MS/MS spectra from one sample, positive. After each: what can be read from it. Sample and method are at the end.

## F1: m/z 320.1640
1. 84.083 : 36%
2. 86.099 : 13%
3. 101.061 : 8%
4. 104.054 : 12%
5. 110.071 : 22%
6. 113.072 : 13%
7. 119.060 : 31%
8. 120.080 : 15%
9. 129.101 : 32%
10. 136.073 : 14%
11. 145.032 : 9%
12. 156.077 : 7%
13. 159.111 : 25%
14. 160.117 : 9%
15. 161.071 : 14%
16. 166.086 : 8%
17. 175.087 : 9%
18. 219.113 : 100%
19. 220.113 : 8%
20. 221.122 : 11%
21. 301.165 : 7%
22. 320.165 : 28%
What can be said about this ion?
Ion formula probably C13H26N3O4S+. This spectrum alone may not be enough to confirm it. Estimated probability 0.61. Eluted at 157 s.
Peaks:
- 320.165 C13H26N3O4S+ (precursor)
- 219.113 C12H15N2O2+
- 166.086 C9H12NO2+
- 161.071 C9H9N2O+
- 156.077 C6H10N3O2+
- 145.032 C6H9O2S+
- 129.101 C6H13N2O+
- 120.080 C8H10N+
- 119.060 C7H7N2+
- 113.072 C5H9N2O+
- 110.071 C5H8N3+

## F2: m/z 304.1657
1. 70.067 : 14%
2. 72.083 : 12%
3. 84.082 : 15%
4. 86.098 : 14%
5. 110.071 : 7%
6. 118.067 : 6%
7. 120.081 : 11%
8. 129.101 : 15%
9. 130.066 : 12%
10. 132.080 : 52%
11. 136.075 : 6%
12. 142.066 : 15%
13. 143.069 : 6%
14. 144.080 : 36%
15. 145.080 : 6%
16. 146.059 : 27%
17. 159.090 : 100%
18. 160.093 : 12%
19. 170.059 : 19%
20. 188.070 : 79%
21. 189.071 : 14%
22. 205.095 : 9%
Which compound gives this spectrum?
[M+H]+ of C16H21N3O3; a weak lead is Val-trp, CC(C)C(N)C(=O)NC(Cc1c[nH]c2ccccc12)C(=O)O or something close to it. Class: Carboxylic acids and derivatives. Estimated probability 0.60. Eluted at 160 s.
Peaks:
- 205.095 C11H13N2O2+ (loss of C5H9NO)
- 188.070 C11H10NO2+
- 170.059 C11H8NO+
- 159.090 C10H11N2+
- 146.059 C9H8NO+
- 144.080 C10H10N+
- 136.075 C8H10NO+
- 132.080 C9H10N+
- 129.101 C6H13N2O+
- 120.081 C8H10N+
- 110.071 C5H8N3+
Structure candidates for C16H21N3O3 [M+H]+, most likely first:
- Val-trp, CC(C)C(N)C(=O)NC(Cc1c[nH]c2ccccc12)C(=O)O 0.60
- 2-(2-aminopentanoylamino)-3-(1H-indol-3-yl)propanoic acid, CCCC(N)C(=O)NC(Cc1c[nH]c2ccccc12)C(=O)O 0.07
- tryptophylvaline, CC(C)C(NC(=O)C(N)Cc1c[nH]c2ccccc12)C(=O)O 0.04
- other 0.29

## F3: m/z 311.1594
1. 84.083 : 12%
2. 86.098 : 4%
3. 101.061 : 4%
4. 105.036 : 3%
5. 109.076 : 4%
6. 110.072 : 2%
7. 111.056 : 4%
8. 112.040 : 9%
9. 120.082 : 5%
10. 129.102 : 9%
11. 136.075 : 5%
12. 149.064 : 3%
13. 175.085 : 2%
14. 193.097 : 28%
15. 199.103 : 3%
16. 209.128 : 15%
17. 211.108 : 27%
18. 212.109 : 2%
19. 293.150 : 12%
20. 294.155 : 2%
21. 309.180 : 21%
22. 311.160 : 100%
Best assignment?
Losses from the precursor: H2O to 293.150. By mass alone: 129.102 C6H13N2O+, 112.040 C5H6NO2+, 111.056 C5H7N2O+, 109.076 C6H9N2+. Eluted at 162 s.

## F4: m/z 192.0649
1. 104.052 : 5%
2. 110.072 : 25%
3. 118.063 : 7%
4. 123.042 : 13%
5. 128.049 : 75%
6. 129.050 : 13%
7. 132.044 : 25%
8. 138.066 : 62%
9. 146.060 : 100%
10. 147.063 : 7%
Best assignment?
Likely (2-oxo-2,3-dihydro-1H-indol-3-yl)acetic acid, O=C(O)CC1C(O)=Nc2ccccc21 (C10H9NO3, [M+H]+). Class: Indoles and derivatives. Estimated probability 0.85. Eluted at 162 s.
Peaks:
- 146.060 C9H8NO+ (loss of CH2O2)
- 132.044 C8H6NO+ from *C1C(O)=Nc2ccccc21
- 128.049 C9H6N+ (loss of CH2O2 + H2O)
Structure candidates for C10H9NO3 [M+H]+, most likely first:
- (2-oxo-2,3-dihydro-1H-indol-3-yl)acetic acid, O=C(O)CC1C(O)=Nc2ccccc21 0.85
- other 0.15

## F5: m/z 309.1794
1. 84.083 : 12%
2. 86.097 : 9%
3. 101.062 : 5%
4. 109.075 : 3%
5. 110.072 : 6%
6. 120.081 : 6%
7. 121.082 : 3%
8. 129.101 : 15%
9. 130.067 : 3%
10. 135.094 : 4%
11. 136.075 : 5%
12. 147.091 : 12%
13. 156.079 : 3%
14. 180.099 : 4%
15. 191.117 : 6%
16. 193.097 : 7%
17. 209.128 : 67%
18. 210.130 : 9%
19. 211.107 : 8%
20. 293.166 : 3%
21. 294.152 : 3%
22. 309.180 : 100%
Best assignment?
Ion formula probably C16H25N2O4+. Estimated probability 0.64. Eluted at 163 s.
Peaks:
- 309.180 C16H25N2O4+ (precursor)
- 211.107 C10H15N2O3+ (loss of C6H10O)
- 209.128 C11H17N2O2+
- 193.097 C10H13N2O2+
- 191.117 C11H15N2O+
- 156.079 C11H10N+
- 147.091 C9H11N2+
- 136.075 C8H10NO+
- 129.101 C6H13N2O+
- 120.081 C8H10N+
- 109.075 C6H9N2+
- 86.097 C5H12N+

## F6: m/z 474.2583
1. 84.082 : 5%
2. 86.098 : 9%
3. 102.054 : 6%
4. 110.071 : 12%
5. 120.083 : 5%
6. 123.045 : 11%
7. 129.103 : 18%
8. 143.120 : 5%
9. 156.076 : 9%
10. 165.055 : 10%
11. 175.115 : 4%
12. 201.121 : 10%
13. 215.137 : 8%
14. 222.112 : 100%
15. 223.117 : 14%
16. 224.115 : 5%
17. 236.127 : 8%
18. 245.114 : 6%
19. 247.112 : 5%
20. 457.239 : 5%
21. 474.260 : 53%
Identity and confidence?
Likely Di-dihydrocaffeoyl spermidine, O=C(CCc1ccc(O)c(O)c1)NCCCCNCCCNC(=O)CCc1ccc(O)c(O)c1 (C25H35N3O6, [M+H]+). Class: Phenols. A better scan would help confirm this. Estimated probability 0.77. Eluted at 168 s.
Peaks:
- 474.260 C25H36N3O6+ (precursor)
- 247.112 C18H15O+
- 245.114 C10H17N2O5+
- 236.127 C13H18NO3+ from *CCCCNC(=O)CCc1ccc(O)c(O)c1
- 222.112 C12H16NO3+ from *CCCNC(=O)CCc1ccc(O)c(O)c1
- 215.137 C10H19N2O3+
- 165.055 C9H9O3+ from *C(=O)CCc1ccc(O)c(O)c1
- 156.076 C6H10N3O2+
- 129.103 C6H13N2O+
- 123.045 C7H7O2+ from *Cc1ccc(O)c(O)c1
- 110.071 C5H8N3+
- 102.054 C4H8NO2+
- 84.082 C5H10N+
Structure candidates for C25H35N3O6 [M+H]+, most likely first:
- Di-dihydrocaffeoyl spermidine, O=C(CCc1ccc(O)c(O)c1)NCCCCNCCCNC(=O)CCc1ccc(O)c(O)c1 0.77
- NCCCCN(CCCNC(=O)CCc1ccc(O)c(O)c1)C(=O)CCc1ccc(O)c(O)c1 0.05
- NCCCNCCCCN(C(=O)CCc1ccc(O)c(O)c1)C(=O)CCc1ccc(O)c(O)c1 0.03
- NCCCN(CCCCNC(=O)CCc1ccc(O)c(O)c1)C(=O)CCc1ccc(O)c(O)c1 0.03
- other 0.12

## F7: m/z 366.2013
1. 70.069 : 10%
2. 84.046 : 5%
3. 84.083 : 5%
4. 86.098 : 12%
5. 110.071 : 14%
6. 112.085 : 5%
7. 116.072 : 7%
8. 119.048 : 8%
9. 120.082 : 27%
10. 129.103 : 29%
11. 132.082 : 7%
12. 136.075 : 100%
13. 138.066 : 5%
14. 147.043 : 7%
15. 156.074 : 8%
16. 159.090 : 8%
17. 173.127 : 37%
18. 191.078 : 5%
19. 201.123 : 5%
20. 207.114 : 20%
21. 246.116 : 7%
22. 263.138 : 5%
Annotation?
Likely formula C18H27N3O5 ([M+H]+, ion C18H28N3O5+). Estimated probability 0.92. Eluted at 170 s.
Peaks:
- 263.138 C14H19N2O3+
- 207.114 C11H15N2O2+
- 201.123 C9H17N2O3+
- 159.090 C10H11N2+
- 138.066 C6H8N3O+
- 136.075 C8H10NO+
- 129.103 C6H13N2O+
- 119.048 C8H7O+
- 110.071 C5H8N3+
Structure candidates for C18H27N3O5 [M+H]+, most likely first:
- Ala-Tyr-Leu, CC(C)CC(NC(=O)C(Cc1ccc(O)cc1)NC(=O)C(C)N)C(=O)O 0.05
- Ala-Tyr-Ile, CCC(C)C(NC(=O)C(Cc1ccc(O)cc1)NC(=O)C(C)N)C(=O)O 0.04
- Tyr-Ala-Leu, CC(C)CC(NC(=O)C(C)NC(=O)C(N)Cc1ccc(O)cc1)C(=O)O 0.04
- other 0.87

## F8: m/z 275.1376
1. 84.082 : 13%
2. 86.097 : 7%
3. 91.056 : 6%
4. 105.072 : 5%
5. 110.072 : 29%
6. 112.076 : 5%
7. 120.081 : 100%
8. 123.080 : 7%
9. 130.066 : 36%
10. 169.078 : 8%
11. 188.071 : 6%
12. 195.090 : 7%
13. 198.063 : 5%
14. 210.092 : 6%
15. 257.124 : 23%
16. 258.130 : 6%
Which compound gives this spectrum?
Ion formula probably C15H19N2O3+. A better scan would help confirm this. Estimated probability 0.77. Eluted at 170 s.
Peaks:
- 210.092 C14H12NO+ (loss of CH7NO2)
- 195.090 C13H11N2+ (loss of C2H8O3)
- 188.071 C11H10NO2+ (loss of C4H9NO)
- 123.080 C8H11O+
- 120.081 C8H10N+

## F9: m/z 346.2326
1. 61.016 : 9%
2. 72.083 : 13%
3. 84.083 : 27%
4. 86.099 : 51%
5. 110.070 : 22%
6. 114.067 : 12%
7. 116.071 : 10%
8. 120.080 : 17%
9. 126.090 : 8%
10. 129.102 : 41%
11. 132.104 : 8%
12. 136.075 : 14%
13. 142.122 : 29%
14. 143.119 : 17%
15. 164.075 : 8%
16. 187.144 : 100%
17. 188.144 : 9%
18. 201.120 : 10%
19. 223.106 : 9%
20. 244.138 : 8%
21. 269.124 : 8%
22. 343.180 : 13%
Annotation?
Ion formula probably C16H32N3O5+. Estimated probability 0.71. Eluted at 179 s.
Peaks:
- 187.144 C9H19N2O2+
- 143.119 C7H15N2O+
- 142.122 C8H16NO+
- 136.075 C8H10NO+
- 129.102 C6H13N2O+
- 126.090 C7H12NO+
- 120.080 C8H10N+
- 116.071 C5H10NO2+
- 114.067 C4H8N3O+
- 110.070 C5H8N3+
Structure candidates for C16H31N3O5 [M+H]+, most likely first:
- Thr-Ile-Ile, CCC(C)C(NC(=O)C(NC(=O)C(N)C(C)O)C(C)CC)C(=O)O 0.23
- Thr-Leu-Leu, CC(C)CC(NC(=O)C(CC(C)C)NC(=O)C(N)C(C)O)C(=O)O 0.13
- Thr-Ile-Leu, CCC(C)C(NC(=O)C(N)C(C)O)C(=O)NC(CC(C)C)C(=O)O 0.08
- Thr-Leu-Ile, CCC(C)C(NC(=O)C(CC(C)C)NC(=O)C(N)C(C)O)C(=O)O 0.07
- other 0.49

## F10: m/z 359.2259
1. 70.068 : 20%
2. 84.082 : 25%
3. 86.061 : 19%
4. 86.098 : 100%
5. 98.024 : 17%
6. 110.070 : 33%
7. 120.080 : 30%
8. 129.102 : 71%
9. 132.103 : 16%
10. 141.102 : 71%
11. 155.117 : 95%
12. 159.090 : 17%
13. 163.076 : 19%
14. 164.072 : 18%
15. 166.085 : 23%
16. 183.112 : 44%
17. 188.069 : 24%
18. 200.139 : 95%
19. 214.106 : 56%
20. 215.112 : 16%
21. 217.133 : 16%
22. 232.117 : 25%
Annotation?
Ion formula probably C16H31N4O5+. Estimated probability 0.64. Eluted at 179 s.
Peaks:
- 232.117 C10H18NO5+
- 217.133 C13H17N2O+
- 214.106 C10H16NO4+
- 200.139 C9H18N3O2+
- 188.069 C9H8N4O+•
- 183.112 C9H15N2O2+
- 166.085 C9H12NO2+
- 163.076 C10H11O2+
- 155.117 C8H15N2O+
- 141.102 C7H13N2O+
- 129.102 C6H13N2O+
- 120.080 C8H10N+
- 110.070 C5H8N3+

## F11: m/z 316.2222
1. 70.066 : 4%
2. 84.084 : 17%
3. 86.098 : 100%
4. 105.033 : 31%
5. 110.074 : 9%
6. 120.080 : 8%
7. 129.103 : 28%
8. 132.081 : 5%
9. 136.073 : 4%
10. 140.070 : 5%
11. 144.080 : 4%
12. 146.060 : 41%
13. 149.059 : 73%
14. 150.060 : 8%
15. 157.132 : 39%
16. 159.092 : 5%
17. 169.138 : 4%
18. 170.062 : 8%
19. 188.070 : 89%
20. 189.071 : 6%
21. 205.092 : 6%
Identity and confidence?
Ion formula probably C15H30N3O4+. Eluted at 181 s.

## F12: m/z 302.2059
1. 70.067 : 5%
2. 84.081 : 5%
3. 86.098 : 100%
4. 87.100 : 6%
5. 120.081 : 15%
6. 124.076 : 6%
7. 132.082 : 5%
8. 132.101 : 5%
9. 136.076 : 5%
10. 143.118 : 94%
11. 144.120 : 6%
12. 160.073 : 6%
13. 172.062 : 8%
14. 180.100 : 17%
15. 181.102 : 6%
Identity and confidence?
Composition C14H28N3O4+; not identified further. A better scan would help confirm this. Eluted at 188 s.

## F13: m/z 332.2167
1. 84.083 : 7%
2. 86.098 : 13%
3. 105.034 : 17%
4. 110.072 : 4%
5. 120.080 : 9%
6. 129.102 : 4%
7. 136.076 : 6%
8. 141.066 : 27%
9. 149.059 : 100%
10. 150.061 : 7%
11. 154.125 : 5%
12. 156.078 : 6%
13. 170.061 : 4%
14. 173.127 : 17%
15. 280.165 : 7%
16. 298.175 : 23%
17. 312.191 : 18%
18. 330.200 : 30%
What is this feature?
Likely formula C15H29N3O5 ([M+H]+, ion C15H30N3O5+). A better scan would help confirm this. Estimated probability 0.91. Eluted at 188 s.
Peaks:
- 298.175 C14H24N3O4+ (loss of CH6O)
- 280.165 C14H22N3O3+ (loss of CH8O2)
- 173.127 C8H17N2O2+
- 149.059 C9H9O2+
- 141.066 C6H9N2O2+
- 136.076 C8H10NO+
- 129.102 C6H13N2O+
- 120.080 C8H10N+
- 110.072 C5H8N3+
- 105.034 C7H5O+
Structure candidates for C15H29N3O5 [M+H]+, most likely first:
- Ser-Leu-Leu, CC(C)CC(NC(=O)C(CC(C)C)NC(=O)C(N)CO)C(=O)O 0.14
- Ser-Ile-Leu, CCC(C)C(NC(=O)C(N)CO)C(=O)NC(CC(C)C)C(=O)O 0.04
- Ser-Leu-Ile, CCC(C)C(NC(=O)C(CC(C)C)NC(=O)C(N)CO)C(=O)O 0.04
- Ser-Ile-Ile, CCC(C)C(NC(=O)C(NC(=O)C(N)CO)C(C)CC)C(=O)O 0.03
- other 0.75

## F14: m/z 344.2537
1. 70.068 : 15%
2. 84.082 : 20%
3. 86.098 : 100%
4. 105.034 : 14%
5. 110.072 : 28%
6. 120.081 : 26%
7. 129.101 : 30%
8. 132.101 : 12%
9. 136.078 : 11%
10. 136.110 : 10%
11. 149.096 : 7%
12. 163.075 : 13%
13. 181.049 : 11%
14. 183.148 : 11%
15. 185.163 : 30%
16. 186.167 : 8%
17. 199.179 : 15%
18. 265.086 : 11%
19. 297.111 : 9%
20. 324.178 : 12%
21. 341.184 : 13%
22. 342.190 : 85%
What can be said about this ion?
Composition C17H34N3O4+; not identified further. A better scan would help confirm this. Eluted at 189 s.

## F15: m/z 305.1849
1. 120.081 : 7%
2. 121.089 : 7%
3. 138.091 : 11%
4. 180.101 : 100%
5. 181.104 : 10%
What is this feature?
Tentative formulas, best first: C17H25N2O3+, score 0.59. Top candidate: [M+H]+ of C17H24N2O3. Under C17H25N2O3+: main product ions: 180.101 C10H14NO2+, 138.091 C8H12NO+, 120.081 C8H10N+. Eluted at 193 s.

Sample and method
Sample origin: Homo sapiens
MS platform: maXis
Preparation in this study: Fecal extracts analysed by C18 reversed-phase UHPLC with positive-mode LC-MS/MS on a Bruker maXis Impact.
Time: baseline
Method: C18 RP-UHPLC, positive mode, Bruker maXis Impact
Material: feces
Treatment: baseline before ketone supplementation
Project: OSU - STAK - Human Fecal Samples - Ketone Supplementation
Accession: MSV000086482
